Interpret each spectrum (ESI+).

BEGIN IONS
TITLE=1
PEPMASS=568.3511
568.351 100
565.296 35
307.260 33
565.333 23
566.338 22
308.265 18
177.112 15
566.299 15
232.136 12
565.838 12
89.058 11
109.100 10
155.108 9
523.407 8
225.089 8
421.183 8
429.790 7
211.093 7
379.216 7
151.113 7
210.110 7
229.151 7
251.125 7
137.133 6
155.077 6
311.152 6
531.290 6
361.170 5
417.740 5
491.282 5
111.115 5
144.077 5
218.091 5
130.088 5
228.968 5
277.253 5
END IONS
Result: Fragments with one fitting formula: 137.133 C10H17+, 109.100 C8H13+. It comes off at 353 s.

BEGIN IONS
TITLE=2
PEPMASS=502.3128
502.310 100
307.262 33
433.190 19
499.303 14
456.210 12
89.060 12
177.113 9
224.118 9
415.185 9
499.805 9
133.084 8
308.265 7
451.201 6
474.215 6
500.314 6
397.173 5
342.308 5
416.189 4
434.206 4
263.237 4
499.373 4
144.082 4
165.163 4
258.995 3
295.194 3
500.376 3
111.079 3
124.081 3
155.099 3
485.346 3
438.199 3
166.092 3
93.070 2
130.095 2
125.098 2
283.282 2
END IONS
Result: Best ion formula, uncertain: C27H45NNaO6+. This scan alone may not settle the call. It comes off at 354 s.

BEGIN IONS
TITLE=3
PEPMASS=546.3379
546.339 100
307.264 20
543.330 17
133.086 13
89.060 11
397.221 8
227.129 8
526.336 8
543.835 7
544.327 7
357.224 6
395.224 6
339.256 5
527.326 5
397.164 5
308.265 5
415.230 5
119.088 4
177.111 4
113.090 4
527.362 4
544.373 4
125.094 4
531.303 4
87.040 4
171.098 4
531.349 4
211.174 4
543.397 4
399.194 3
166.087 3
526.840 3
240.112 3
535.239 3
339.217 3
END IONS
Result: Fragments with one fitting formula: 133.086 C6H13O3+, 89.060 C4H9O2+. It comes off at 354 s.

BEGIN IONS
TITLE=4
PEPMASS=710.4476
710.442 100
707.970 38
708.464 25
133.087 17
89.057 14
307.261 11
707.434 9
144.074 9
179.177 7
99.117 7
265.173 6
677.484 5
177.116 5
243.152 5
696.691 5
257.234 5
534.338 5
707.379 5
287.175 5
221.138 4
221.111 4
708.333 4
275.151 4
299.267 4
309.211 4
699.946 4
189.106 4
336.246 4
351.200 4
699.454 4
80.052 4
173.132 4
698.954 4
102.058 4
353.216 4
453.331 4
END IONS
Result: Fragments with one fitting formula: 173.132 C13H17+, 99.117 C7H15+. It comes off at 358 s.

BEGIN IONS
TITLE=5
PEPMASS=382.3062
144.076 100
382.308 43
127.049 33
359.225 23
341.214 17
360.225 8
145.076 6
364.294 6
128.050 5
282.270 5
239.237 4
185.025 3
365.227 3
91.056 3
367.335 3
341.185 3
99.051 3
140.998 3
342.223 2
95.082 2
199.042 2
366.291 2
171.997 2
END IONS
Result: Best ion formula, uncertain: C21H40N3O3+. This scan alone may not settle the call. It comes off at 358 s.
Assigned peaks: m/z 127.049 C5H7N2O2+ | m/z 144.076 C5H10N3O2+ | m/z 364.294 C21H38N3O2+ | m/z 382.308 precursor

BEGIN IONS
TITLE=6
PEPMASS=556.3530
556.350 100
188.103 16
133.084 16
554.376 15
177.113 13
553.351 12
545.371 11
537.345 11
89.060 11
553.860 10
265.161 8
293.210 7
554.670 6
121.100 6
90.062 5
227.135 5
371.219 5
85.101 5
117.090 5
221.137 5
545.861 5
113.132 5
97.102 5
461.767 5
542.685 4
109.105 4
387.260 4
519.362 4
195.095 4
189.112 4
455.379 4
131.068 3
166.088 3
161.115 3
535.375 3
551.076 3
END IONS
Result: Fragments with one fitting formula: 121.100 C9H13+, 113.132 C8H17+, 89.060 C4H9O2+, 85.101 C6H13+. It comes off at 358 s.

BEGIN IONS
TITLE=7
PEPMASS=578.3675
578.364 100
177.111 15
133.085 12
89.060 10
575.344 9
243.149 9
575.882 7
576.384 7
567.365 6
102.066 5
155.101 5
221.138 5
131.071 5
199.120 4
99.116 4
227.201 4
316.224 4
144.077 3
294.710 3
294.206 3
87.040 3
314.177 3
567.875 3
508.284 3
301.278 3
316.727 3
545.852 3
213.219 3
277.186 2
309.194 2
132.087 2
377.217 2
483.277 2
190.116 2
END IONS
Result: Fragments with one fitting formula: 102.066 C3H8N3O+, 89.060 C4H9O2+. It comes off at 359 s.

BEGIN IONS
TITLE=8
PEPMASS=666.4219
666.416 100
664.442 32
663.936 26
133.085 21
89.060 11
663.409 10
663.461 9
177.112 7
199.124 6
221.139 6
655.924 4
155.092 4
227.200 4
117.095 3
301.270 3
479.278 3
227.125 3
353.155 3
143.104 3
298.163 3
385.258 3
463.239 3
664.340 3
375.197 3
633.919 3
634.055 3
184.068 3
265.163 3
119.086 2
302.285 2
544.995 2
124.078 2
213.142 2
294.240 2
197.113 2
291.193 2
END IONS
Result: Fragments with one fitting formula: 155.092 C6H11N4O+, 119.086 C9H11+, 89.060 C4H9O2+. It comes off at 359 s.

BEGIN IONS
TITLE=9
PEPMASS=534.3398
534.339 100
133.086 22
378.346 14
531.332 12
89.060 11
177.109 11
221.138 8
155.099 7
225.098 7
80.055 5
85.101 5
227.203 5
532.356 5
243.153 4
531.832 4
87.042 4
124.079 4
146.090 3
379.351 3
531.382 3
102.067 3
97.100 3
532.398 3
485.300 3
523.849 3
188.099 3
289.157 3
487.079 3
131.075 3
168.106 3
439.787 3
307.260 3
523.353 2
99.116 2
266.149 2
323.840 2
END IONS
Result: Fragments with one fitting formula: 133.086 C6H13O3+, 99.116 C7H15+, 89.060 C4H9O2+, 85.101 C6H13+. It comes off at 360 s.

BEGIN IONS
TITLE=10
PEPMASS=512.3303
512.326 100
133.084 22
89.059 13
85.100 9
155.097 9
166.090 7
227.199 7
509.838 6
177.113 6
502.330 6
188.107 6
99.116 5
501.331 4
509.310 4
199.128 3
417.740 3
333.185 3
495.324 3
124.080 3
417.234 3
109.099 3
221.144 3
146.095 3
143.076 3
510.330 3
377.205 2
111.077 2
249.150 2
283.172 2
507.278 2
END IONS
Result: Fragments with one fitting formula: 99.116 C7H15+, 89.059 C4H9O2+, 85.100 C6H13+. It comes off at 361 s.

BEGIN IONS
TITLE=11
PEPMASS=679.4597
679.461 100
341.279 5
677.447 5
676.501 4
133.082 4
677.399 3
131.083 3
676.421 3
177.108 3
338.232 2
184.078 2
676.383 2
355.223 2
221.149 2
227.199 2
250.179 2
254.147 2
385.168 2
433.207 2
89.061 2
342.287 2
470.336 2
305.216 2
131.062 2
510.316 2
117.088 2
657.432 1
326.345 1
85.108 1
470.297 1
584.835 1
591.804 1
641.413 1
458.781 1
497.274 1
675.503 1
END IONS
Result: Best ion formula, uncertain: C33H68NaO12+. This ion alone may not settle the call. It comes off at 362 s.

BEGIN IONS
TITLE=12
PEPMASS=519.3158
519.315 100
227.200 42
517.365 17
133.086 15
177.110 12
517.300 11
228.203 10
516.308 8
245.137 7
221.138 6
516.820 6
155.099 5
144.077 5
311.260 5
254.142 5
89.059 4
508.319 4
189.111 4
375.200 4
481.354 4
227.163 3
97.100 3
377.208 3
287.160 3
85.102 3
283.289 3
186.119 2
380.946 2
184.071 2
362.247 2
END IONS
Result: Fragments with one fitting formula: 144.077 C5H10N3O2+, 133.086 C6H13O3+, 97.100 C7H13+. It comes off at 362 s.

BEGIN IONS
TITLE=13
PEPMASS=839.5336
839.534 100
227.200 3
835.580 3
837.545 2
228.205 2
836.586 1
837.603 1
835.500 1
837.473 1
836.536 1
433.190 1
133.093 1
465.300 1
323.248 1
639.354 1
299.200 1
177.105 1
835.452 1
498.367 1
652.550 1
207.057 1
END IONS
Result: Best ion formula, uncertain: C40H80NaO16+. This ion alone may not settle the call. It comes off at 364 s.

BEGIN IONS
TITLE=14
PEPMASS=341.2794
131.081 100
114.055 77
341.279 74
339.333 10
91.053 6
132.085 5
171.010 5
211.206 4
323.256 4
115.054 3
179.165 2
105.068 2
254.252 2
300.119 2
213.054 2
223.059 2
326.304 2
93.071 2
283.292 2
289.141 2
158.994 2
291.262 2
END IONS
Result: Ion C19H37N2O3+, likely [M+H]+ of C19H36N2O3; structure open. This scan alone may not settle the call. It comes off at 364 s.
Assigned peaks: m/z 91.053 C7H7+ | m/z 114.055 C5H8NO2+ | m/z 131.081 C5H11N2O2+ | m/z 211.206 C14H27O+ | m/z 341.279 precursor

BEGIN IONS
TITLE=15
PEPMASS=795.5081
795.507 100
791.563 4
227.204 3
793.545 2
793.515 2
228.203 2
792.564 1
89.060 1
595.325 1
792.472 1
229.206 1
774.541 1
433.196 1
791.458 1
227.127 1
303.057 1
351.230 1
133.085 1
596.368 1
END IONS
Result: The ion is C38H76NaO15+. This ion alone may not settle the call. It comes off at 364 s.

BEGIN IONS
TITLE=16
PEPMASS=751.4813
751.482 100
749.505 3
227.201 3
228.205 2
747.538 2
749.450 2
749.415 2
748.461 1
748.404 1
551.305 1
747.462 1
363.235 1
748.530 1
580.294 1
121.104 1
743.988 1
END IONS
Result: Best ion formula, uncertain: C36H72NaO14+. It comes off at 364 s.
